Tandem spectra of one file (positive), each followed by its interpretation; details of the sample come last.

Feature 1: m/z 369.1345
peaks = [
    (117.0331, 0.132, "C8H5O+"),
    (137.0591, 0.081, "C8H9O2+"),
    (145.0291, 0.552, "C9H5O2+"),
    (146.0335, 0.093),
    (149.0589, 0.095, "C9H9O2+ from *C=Cc1ccc(O)c(OC)c1"),
    (161.0619, 0.177),
    (162.0652, 0.076),
    (177.0541, 1.000, "C10H9O3+ feruloyl acylium"),
    (219.0634, 0.127),
    (225.0905, 0.194, "C15H13O2+"),
    (253.0849, 0.269, "C16H13O3+"),
    (285.1105, 0.172),
    (313.9427, 0.101),
    (355.9499, 0.093)
]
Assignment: [M+H]+ of C21H20O6, probably curcumin, COc1cc(C=CC(=O)CC(=O)C=Cc2ccc(O)c(OC)c2)ccc1O. This scan alone may not settle the call. Observed at 321 s.
Chance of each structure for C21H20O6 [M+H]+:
  0.81 curcumin, COc1cc(C=CC(=O)CC(=O)C=Cc2ccc(O)c(OC)c2)ccc1O
  0.19 none of these

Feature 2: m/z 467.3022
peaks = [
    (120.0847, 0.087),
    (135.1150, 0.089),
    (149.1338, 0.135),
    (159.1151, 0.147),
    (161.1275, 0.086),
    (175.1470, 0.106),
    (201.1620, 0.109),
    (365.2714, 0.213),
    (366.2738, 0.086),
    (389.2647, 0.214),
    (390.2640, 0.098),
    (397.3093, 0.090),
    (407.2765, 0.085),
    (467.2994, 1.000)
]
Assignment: No formula scored well. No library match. Observed at 298 s.

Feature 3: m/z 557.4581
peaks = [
    (105.0702, 0.140, "C8H9+"),
    (109.1016, 0.095, "C8H13+"),
    (119.0864, 0.178, "C9H11+"),
    (159.1164, 0.099, "C12H15+"),
    (161.1319, 0.132, "C12H17+"),
    (175.1484, 0.156, "C13H19+"),
    (187.1483, 0.120, "C14H19+"),
    (189.1621, 0.108),
    (201.1624, 0.124),
    (211.1480, 0.103, "C16H19+"),
    (317.2472, 0.135, "C21H33O2+"),
    (521.4329, 0.115),
    (539.4438, 0.170, "C36H59O3+ (loss of H2O)"),
    (557.4550, 1.000, "C36H61O4+ (precursor)")
]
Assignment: Tentative composition C36H61O4+. Observed at 430 s.

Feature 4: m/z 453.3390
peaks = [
    (119.0863, 0.170, "C9H11+"),
    (149.1301, 0.175),
    (161.1302, 0.182),
    (163.1518, 0.182),
    (173.1320, 0.236, "C13H17+"),
    (175.1483, 0.474, "C13H19+"),
    (177.1642, 0.441, "C13H21+"),
    (187.1446, 0.268),
    (189.1651, 0.362, "C14H21+"),
    (201.1635, 0.790, "C15H21+"),
    (203.1788, 0.316, "C15H23+"),
    (205.1577, 1.000, "C14H21O+"),
    (294.2456, 0.324),
    (407.3350, 0.152)
]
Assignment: [M+H-H2O]+ of C30H46O4; a weak lead is C=C(C)C1CCC2(C(=O)O)CCC3(C)C(CCC4C5(C)CCC(=O)C(C)(C)C5C(O)CC43C)C12 or something close to it. Class: Prenol lipids. Observed at 342 s.
Chance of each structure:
  0.32 C=C(C)C1CCC2(C(=O)O)CCC3(C)C(CCC4C5(C)CCC(=O)C(C)(C)C5C(O)CC43C)C12 as [M+H-H2O]+
  0.04 CC(C)C1C2CC3(CCC4(C)C(=CCC5C6(C)CCC(=O)C(C)(C)C6CCC54C)C13)C(=O)O2 as [M+H]+
  0.64 none of these

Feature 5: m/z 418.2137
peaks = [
    (109.1030, 0.069),
    (130.0661, 1.000, "C9H8N+"),
    (131.0697, 0.111),
    (149.1340, 0.056),
    (159.1153, 0.065),
    (229.1349, 0.281, "C14H17N2O+"),
    (230.1397, 0.080),
    (271.1385, 0.057),
    (273.1595, 0.123, "C16H21N2O2+"),
    (285.1242, 0.062, "C16H17N2O3+"),
    (289.1556, 0.567, "C16H21N2O3+"),
    (290.1568, 0.074),
    (301.1552, 0.314, "C17H21N2O3+"),
    (302.1595, 0.054)
]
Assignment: C25H28N3O3+; most likely C25H27N3O3 as [M+H]+. No structure assigned. Observed at 299 s.

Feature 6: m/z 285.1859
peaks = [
    (155.0910, 0.198),
    (169.1006, 0.281, "C13H13+"),
    (173.0600, 0.420, "C11H9O2+"),
    (183.0851, 0.234),
    (187.0736, 0.182),
    (191.1073, 0.185, "C12H15O2+ (loss of C7H10)"),
    (197.0965, 0.622, "C14H13O+ (loss of C5H12O)"),
    (200.0843, 0.409, "C13H12O2+•"),
    (215.1082, 1.000),
    (216.1100, 0.152),
    (225.1285, 0.306, "C16H17O+ (loss of C3H8O)"),
    (227.1058, 0.186, "C15H15O2+ (loss of C4H10)"),
    (229.1235, 0.292, "C15H17O2+ (loss of C4H8)"),
    (285.1876, 0.218, "C19H25O2+ (precursor)")
]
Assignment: Ion formula C19H25O2+; adduct and structure open. Observed at 378 s.

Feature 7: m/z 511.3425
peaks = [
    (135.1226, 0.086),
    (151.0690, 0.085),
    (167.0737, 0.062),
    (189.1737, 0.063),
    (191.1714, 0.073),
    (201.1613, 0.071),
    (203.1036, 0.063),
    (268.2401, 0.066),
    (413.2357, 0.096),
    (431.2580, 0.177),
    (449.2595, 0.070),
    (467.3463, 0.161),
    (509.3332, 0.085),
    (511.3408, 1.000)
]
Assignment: Tentative composition C30H48NaO5+. Observed at 318 s.

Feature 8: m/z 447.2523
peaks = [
    (95.0843, 0.149),
    (107.0836, 0.145),
    (109.1045, 0.091),
    (112.9998, 0.552, "CH6O4P+"),
    (117.0720, 0.104),
    (133.1034, 0.099),
    (135.1199, 0.202),
    (159.1166, 0.094, "C12H15+"),
    (169.0274, 0.127),
    (261.2215, 0.212, "C18H29O+"),
    (335.2600, 1.000, "C21H35O3+"),
    (336.2616, 0.195),
    (337.2708, 0.081),
    (444.3521, 0.085)
]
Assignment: C22H40O7P+; most likely C22H39O7P as [M+H]+. No structure assigned. Class: Glycerophospholipids. This scan alone may not settle the call. Observed at 394 s.
Chance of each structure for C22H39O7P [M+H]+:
  0.10 CCC=CCC=CCC=CCCCCCCCC(=O)OCC(O)COP(=O)(O)OC (in silico)
  0.04 CCC=CCC=CCC=CCCCCCCCC(=O)OC(CO)COP(=O)(O)OC (in silico)
  0.86 none of these

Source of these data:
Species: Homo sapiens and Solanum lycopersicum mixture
MS platform: maXis
Extract: 70/30 methanol/water, SPE Oasis HLB
Material: mixture of human serum (NIST SRM 1950), human fecal extracts and tomato seedling extract
Serum percent: 0
Data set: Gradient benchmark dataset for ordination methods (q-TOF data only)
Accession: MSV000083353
